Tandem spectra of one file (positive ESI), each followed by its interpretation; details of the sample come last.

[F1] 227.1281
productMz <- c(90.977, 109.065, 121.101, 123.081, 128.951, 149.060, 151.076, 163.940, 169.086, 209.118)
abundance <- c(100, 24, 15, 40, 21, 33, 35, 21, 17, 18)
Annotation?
C12H19O4+; most likely C12H18O4 as [M+H]+. No structure assigned. (p = 0.72). Retention 162 s.
Peaks:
  m/z 209.118 C12H17O3+ (loss of H2O)
  m/z 169.086 C9H13O3+ (loss of C3H6O)
  m/z 151.076 C9H11O2+ (loss of C3H8O2)
  m/z 149.060 C9H9O2+ (loss of C3H10O2)
  m/z 123.081 C8H11O+
  m/z 121.101 C9H13+
  m/z 109.065 C7H9O+

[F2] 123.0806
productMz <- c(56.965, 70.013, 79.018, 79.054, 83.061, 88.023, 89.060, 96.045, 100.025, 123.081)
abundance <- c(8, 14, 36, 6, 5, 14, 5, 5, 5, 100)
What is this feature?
C8H11O+; most likely C8H10O as [M+H]+. No structure assigned. Retention 161 s.

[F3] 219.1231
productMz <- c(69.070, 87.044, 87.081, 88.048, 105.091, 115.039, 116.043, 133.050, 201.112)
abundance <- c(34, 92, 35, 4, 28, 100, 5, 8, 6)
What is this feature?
[M+H]+ of C10H18O5; best candidate, uncertain: neopentyl glycol glutarate, CC(C)(CO)COC(=O)CCCC(=O)O. Class: Hydroxy acids and derivatives. (p = 0.64). Retention 160 s.
Peaks:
  m/z 201.112 C10H17O4+ (loss of H2O)
  m/z 133.050 C5H9O4+ (loss of C5H10O)
  m/z 115.039 C5H7O3+
  m/z 105.091 C5H13O2+
  m/z 87.081 C5H11O+
  m/z 87.044 C4H7O2+
  m/z 69.070 C5H9+
Ranked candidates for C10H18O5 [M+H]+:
  neopentyl glycol glutarate, CC(C)(CO)COC(=O)CCCC(=O)O, p=0.64
  5-(5-hydroxypentoxy)-5-oxopentanoic acid, O=C(O)CCCC(=O)OCCCCCO, p=0.04
  something else, p=0.32

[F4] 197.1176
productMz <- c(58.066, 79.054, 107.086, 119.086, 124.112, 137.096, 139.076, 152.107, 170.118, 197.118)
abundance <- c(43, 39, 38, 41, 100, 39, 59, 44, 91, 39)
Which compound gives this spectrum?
The ion is C11H17O3+. (p = 0.99). Retention 167 s.
Peaks:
  m/z 197.118 C11H17O3+ precursor
  m/z 139.076 C8H11O2+ (loss of C3H6O)
  m/z 137.096 C9H13O+ (loss of C2H4O2)
  m/z 119.086 C9H11+ (loss of C2H6O3)
  m/z 107.086 C8H11+ (loss of C3H6O3)
  m/z 79.054 C6H7+
Ranked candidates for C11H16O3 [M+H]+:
  Loliolide, CC1(C)CC(O)CC2(C)OC(=O)C=C12, p=0.26
  methyl 2-oxo-5-propan-2-ylidenecyclohexane-1-carboxylate, COC(=O)C1CC(=C(C)C)CCC1=O, p=0.08
  Pestalafuranone C, CCCC1=C(CCC(C)=O)COC1=O, p=0.06
  methyl 4-oxo-2-propan-2-ylcyclohex-2-ene-1-carboxylate, COC(=O)C1CCC(=O)C=C1C(C)C, p=0.06
  something else, p=0.54

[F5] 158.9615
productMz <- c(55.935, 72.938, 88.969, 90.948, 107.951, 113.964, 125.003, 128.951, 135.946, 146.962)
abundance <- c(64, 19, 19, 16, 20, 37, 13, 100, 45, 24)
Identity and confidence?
Reads as inorganic or metal-containing ion. (p = 0.80). Retention 164 s.

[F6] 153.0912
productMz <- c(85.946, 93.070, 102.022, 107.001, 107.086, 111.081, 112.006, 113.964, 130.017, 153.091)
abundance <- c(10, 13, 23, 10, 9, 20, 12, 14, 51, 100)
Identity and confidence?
C9H13O2+; most likely C9H12O2 as [M+H]+. No structure assigned. Retention 164 s.

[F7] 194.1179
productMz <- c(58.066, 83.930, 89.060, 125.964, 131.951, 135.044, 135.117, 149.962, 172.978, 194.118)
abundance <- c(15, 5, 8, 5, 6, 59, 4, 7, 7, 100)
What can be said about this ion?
Tentative composition C11H16NO2+. (p = 0.66). Retention 165 s.
Peaks:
  m/z 194.118 C11H16NO2+ precursor
  m/z 135.117 C10H15+ (loss of CHNO2)
  m/z 135.044 C8H7O2+ (loss of C3H9N)
  m/z 58.066 C3H8N+
Ranked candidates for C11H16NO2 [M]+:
  (3-carboxyphenyl)methyl-trimethylazanium, C[N+](C)(C)Cc1cccc(C(=O)O)c1, p=0.36
  (4-carboxyphenyl)methyl-trimethylazanium, C[N+](C)(C)Cc1ccc(C(=O)O)cc1, p=0.05
  something else, p=0.59

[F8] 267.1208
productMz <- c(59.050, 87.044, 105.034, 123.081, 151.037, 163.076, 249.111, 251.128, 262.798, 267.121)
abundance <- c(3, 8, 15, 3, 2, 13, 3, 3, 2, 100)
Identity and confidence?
Tentative composition C12H20NaO5+. Another ion of the same compound would help confirm this. (p = 0.65). Retention 166 s.
Peaks:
  m/z 267.121 C12H20NaO5+ precursor
  m/z 163.076 C10H11O2+
  m/z 151.037 C6H8NaO3+
  m/z 123.081 C8H11O+
  m/z 105.034 C7H5O+
  m/z 87.044 C4H7O2+
  m/z 59.050 C3H7O+

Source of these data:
Organism: Mus musculus
Instrument: Q Exactive
Preparation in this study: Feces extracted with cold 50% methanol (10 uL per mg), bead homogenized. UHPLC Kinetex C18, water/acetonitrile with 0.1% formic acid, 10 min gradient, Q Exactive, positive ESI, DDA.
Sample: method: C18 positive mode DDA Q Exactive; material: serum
Study: Maternal Infant Mouse Antibiotics
Repository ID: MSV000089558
